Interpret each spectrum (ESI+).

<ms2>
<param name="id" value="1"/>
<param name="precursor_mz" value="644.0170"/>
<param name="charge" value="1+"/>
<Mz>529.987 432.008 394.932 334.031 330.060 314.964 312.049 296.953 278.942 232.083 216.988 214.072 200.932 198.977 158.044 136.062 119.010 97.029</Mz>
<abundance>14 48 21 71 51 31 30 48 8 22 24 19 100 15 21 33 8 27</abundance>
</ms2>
Ion C15H22N5NaO16P3+, likely [M+Na]+ of C15H22N5O16P3; structure open. Likely class: Purine nucleotides. (p = 0.75). It comes off at 16 s.
Structure candidates for C15H22N5O16P3 [M+Na]+, most likely first: ADP-ribose 1"-2" cyclic phosphate, Nc1ncnc2c1ncn2C1OC(COP(=O)(O)OP(=O)(O)OCC2OC3OP(=O)(O)OC3C2O)C(O)C1O (0.30); Nc1ncnc2c1ncn2C1OC(COP(=O)(O)OP(=O)(O)OCC2OCC(=O)C2O)C(O)C1OP(=O)(O)O (in silico) (0.03); other (0.67)
Annotated peaks: 97.029 C5H5O2+; 119.010 C5H4NaO2+; 136.062 C5H6N5+; 198.977 C5H5NaO5P+; 296.953 C5H8NaO9P2+; 529.987 C12H15N5O13P3+ loss of C3H7NaO3

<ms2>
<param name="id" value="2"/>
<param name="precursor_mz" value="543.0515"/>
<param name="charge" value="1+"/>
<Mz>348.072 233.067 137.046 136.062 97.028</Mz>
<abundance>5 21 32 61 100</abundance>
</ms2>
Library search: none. No confident formula. It comes off at 19 s.

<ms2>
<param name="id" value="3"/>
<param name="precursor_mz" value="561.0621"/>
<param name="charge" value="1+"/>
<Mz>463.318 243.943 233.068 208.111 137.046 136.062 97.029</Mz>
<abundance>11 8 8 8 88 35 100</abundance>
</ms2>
Ion C15H23N4O15P2+, likely [M+H]+ of C15H22N4O15P2; structure open. Likely class: Purine nucleotides. (p = 0.77). It comes off at 21 s.
Structure candidates for C15H22N4O15P2 [M+H]+, most likely first: O=c1[nH]cnc2c1ncn2C1OC(COP(=O)(O)OP(=O)(O)OCC2OC(O)C(O)C2O)C(O)C1O (0.21); O=CC(O)C(O)C(O)COP(=O)(O)OP(=O)(O)OCC1OC(n2cnc3c(=O)[nH]cnc32)C(O)C1O (in silico) (0.05); O=CC(OP(=O)(OCC1OC(n2cnc3c(=O)[nH]cnc32)C(O)C1O)OP(=O)(O)O)C(O)C(O)CO (0.04); other (0.70)
Annotated peaks: 97.029 C5H5O2+; 137.046 C5H5N4O+; 208.111 C8H19NO3P+

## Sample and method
MS platform: Q Exactive
Preparation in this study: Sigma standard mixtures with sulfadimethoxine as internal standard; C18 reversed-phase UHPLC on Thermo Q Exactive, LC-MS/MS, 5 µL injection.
Sample: material: Sigma chemical standard mixture; run type: standard; method: C18 reversed-phase UHPLC, Q Exactive, LC-MS/MS
Project: ONR - Primary - Standards
Tags: metabolomics, ONR, SEED, Standards
MassIVE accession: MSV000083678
